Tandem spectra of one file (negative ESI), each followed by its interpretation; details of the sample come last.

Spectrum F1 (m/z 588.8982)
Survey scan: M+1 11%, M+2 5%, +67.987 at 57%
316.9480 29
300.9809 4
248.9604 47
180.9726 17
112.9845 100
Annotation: Reads as inorganic or metal-containing ion. Estimated probability 0.80. Observed at 606 s. Energy setting: 40.

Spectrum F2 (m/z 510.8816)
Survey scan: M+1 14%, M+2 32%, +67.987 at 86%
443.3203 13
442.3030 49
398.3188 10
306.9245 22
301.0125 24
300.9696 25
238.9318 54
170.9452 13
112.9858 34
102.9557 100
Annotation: Reads as inorganic or metal-containing ion. Estimated probability 0.80. Observed at 606 s. Energy setting: 40.

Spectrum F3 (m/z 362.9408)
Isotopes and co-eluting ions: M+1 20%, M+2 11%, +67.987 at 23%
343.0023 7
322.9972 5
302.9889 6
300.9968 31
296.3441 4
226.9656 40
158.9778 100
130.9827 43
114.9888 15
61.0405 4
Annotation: Reads as inorganic or metal-containing ion. Estimated probability 0.80. Observed at 606 s. Energy setting: 40.

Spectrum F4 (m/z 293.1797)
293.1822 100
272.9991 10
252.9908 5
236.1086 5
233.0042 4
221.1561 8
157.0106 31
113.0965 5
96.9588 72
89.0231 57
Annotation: Tentative formulas, best first: C14H29O4S- (58% of fragment height). If right, neutral C14H30O4S, [M-H]-. Under C14H29O4S-: main product ions: 221.1561 C11H25O2S-, 113.0965 C7H13O-, 96.9588 HO4S-, 89.0231 C3H5O3-. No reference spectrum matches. The spectrum may be mixed. Observed at 606 s. Energy setting: 40.

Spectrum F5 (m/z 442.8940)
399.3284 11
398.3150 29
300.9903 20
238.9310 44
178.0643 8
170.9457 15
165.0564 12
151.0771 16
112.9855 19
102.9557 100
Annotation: No formula scored well. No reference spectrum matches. The spectrum may be mixed. Observed at 607 s. Energy setting: 40.

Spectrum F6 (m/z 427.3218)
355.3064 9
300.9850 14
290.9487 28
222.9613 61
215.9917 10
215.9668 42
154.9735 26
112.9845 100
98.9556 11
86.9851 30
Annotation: No formula scored well. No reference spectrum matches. The spectrum may be mixed. Observed at 607 s. Energy setting: 40.

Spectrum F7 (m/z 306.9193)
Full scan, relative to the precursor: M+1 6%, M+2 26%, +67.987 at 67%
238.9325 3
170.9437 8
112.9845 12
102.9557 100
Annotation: Reads as inorganic or metal-containing ion. Estimated probability 0.80. Observed at 607 s. Energy setting: 40.

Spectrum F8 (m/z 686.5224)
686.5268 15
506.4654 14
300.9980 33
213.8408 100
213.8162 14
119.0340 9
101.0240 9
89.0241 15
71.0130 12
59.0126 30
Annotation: Tentative composition C38H72NO9-. The spectrum may be mixed. Observed at 607 s. Energy setting: 40.

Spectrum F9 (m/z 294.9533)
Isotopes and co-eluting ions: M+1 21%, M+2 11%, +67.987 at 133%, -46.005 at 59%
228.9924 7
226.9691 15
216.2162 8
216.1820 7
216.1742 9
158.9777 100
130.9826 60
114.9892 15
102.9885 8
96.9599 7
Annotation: Reads as inorganic or metal-containing ion. Estimated probability 0.80. Observed at 607 s. Energy setting: 40.

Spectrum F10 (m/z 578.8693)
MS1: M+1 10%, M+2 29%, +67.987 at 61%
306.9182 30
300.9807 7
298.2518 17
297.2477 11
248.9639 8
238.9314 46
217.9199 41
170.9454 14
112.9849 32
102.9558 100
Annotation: Reads as inorganic or metal-containing ion. Estimated probability 0.80. Observed at 608 s. Energy setting: 40.

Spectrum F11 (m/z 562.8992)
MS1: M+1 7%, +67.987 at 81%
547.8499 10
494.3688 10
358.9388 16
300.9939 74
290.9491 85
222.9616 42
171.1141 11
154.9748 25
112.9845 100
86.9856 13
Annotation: Reads as inorganic or metal-containing ion. Estimated probability 0.80. Observed at 608 s. Energy setting: 40.

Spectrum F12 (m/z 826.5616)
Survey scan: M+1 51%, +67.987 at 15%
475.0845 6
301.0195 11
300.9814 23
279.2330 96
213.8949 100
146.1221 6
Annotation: Tentative composition C45H81NO10P-. Much of the strong signal is not assigned to this ion. Observed at 608 s. Energy setting: 40.

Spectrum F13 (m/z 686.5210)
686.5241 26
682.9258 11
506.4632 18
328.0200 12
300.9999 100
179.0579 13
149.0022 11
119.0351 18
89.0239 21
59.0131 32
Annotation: Tentative composition C38H72NO9-. A better scan would help confirm this. The spectrum may be mixed. Observed at 608 s. Energy setting: 40.

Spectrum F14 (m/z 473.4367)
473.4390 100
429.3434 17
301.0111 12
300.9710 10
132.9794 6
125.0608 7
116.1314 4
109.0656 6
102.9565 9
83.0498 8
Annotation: No formula scored well. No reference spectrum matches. The spectrum may be mixed. Observed at 608 s. Energy setting: 40.

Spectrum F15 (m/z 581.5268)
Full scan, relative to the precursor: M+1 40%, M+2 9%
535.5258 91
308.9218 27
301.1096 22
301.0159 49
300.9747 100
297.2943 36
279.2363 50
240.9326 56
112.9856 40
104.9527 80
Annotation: Tentative composition C35H69N2O4-. Another ion of the same compound would help confirm this. Much of the strong signal is not assigned to this ion. Observed at 609 s. Energy setting: 40.

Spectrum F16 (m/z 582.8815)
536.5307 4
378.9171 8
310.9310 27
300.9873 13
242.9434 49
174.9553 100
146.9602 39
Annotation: Reads as inorganic or metal-containing ion. Estimated probability 0.80. The spectrum may be mixed. Observed at 609 s. Energy setting: 40.

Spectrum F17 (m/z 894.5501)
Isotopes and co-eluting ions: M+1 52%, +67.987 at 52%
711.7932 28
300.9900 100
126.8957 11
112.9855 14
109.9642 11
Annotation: Likely the lipid PS 40:6 (C46H78NO10P, [M+CH3COO]-). Estimated probability 0.72. Observed at 609 s. Energy setting: 40.

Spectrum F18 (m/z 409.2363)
409.2412 26
341.3112 21
300.9895 10
279.2352 5
160.9781 14
152.9951 100 C3H6O5P-
118.9664 10
78.9579 39 O3P-
Annotation: Tentatively the lipid LPA 16:0 (C19H39O7P, [M-H]-). Estimated probability 0.57. The spectrum may be mixed. Observed at 610 s. Energy setting: 40.

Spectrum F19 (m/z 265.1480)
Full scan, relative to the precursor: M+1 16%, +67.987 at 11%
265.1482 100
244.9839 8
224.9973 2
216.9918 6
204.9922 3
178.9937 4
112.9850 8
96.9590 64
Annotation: Tentative formulas, best first: C12H25O4S- (34% of fragment height). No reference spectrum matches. Observed at 610 s. Energy setting: 40.

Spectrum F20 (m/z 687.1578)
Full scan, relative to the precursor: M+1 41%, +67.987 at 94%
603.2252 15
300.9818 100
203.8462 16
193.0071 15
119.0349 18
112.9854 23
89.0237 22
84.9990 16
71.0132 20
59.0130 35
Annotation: No formula scored well. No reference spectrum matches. Observed at 610 s. Energy setting: 40.

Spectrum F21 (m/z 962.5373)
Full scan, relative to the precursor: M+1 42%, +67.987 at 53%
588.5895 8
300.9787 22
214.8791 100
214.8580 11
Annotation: Tentative composition C49H82NNaO14P-. Another ion of the same compound would help confirm this. Much of the strong signal is not assigned to this ion. Observed at 611 s. Energy setting: 40.

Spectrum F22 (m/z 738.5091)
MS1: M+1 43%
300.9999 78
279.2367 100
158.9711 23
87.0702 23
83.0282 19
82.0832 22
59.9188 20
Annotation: Tentative composition C41H73NO8P-. Observed at 611 s. Energy setting: 40.

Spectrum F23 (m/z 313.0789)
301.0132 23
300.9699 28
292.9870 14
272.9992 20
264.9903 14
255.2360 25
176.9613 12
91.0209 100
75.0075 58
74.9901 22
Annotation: Tentative formulas, best first: C11H21O6S2- (33% of fragment height). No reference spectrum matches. The spectrum may be mixed. Observed at 612 s. Energy setting: 40.

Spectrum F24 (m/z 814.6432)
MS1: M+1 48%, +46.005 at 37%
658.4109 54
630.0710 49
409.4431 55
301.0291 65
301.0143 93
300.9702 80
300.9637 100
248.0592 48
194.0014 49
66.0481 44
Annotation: Tentative composition C46H88NO10-. A better scan would help confirm this. Much of the strong signal is not assigned to this ion. Observed at 613 s. Energy setting: 40.

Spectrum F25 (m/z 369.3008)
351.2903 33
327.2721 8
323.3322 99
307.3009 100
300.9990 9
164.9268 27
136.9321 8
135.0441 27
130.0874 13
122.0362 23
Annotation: Tentative composition C22H41O4-. The spectrum may be mixed. Observed at 614 s. Energy setting: 40.

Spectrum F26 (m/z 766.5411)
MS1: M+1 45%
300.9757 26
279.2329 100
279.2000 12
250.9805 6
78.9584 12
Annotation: Tentative composition C43H77NO8P-. Observed at 615 s. Energy setting: 40.

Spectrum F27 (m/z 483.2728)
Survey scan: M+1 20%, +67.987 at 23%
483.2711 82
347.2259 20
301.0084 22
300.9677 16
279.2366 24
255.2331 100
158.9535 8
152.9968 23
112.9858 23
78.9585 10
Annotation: Composition C22H44O9P-; not identified further. A better scan would help confirm this. Observed at 616 s. Energy setting: 40.

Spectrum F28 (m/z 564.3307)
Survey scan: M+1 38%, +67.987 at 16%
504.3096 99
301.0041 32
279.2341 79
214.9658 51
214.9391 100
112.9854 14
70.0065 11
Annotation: Tentative composition C27H51NO9P-. A better scan would help confirm this. Observed at 616 s. Energy setting: 40.

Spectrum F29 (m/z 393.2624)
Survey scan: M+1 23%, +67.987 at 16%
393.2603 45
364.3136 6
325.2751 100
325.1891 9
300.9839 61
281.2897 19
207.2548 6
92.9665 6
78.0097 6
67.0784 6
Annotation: Tentative composition C21H38NaO5-. Another ion of the same compound would help confirm this. Observed at 616 s. Energy setting: 40.

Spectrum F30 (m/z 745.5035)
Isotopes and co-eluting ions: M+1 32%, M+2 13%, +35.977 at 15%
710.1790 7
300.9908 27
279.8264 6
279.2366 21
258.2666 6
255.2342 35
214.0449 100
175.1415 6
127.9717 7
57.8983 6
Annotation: Composition C40H74O10P-; not identified further. A better scan would help confirm this. Observed at 616 s. Energy setting: 40.

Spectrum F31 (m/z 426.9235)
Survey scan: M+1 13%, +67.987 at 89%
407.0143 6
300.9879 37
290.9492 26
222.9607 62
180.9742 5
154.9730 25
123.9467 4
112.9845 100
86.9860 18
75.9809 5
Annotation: Reads as inorganic or metal-containing ion. Estimated probability 0.80. Observed at 617 s. Energy setting: 40.

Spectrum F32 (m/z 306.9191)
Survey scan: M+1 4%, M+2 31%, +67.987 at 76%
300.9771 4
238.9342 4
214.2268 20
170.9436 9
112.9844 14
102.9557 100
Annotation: Reads as inorganic or metal-containing ion. Estimated probability 0.80. Observed at 617 s. Energy setting: 40.

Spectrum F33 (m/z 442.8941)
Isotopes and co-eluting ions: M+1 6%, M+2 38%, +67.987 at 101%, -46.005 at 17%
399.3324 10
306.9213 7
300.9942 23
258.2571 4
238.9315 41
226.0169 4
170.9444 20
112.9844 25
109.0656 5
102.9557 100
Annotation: Reads as inorganic or metal-containing ion. Estimated probability 0.80. Observed at 618 s. Energy setting: 40.

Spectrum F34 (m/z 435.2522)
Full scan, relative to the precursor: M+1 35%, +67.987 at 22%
367.3256 4
367.2512 5
301.0064 13
214.2343 39
214.2083 19
171.1560 4
152.9949 100 C3H6O5P-
107.1334 4
99.9277 4
78.9578 42 O3P-
Annotation: Likely formula C21H41O7P ([M-H]-, ion C21H40O7P-). Class: Glycerophospholipids. A better scan would help confirm this. Estimated probability 0.93. Observed at 618 s. Energy setting: 40.

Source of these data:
Source: Triticum aestivum
Acquired on: Thermo Q Exactive HF-X Orbitrap
Run details: method: negative polarity, C18; strain: Zhengmai 7698; extract: 80% methanol; material: grain; sample source: wheat grains; cultivar: ZM7698
Dataset: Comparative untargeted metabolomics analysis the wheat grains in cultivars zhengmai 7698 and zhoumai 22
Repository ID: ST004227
